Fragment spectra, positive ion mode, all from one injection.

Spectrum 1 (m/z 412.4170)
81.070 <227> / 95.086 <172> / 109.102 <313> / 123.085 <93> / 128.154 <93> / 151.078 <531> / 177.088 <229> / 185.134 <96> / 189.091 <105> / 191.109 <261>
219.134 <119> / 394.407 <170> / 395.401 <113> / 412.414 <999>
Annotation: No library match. No formula scored well. Fragments with one fitting formula: 109.102 C8H13+, 95.086 C7H11+, 81.070 C6H9+. Eluted at 8.5 min.

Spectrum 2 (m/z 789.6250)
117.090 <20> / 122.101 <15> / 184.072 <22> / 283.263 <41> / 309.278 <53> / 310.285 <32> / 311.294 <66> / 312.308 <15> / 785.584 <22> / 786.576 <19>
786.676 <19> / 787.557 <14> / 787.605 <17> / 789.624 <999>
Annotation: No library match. No formula scored well. Eluted at 8.5 min.

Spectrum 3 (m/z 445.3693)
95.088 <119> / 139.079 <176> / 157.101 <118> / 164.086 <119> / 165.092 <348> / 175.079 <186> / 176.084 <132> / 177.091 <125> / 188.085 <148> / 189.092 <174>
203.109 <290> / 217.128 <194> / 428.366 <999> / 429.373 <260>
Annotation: Composition C29H49O3+; not identified further. This scan alone may not settle the call. Eluted at 8.6 min.

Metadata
Organism: Homo sapiens
Acquired on: maXis
Extract: 90% ethanol
Material: feces (swab extract)
Method: RP C18 LC-MS/MS positive, maXis qTOF
Data set: AMG 500 antibiotics 09222016
Keywords: Fecal, American Gut, antibiotic
Accession: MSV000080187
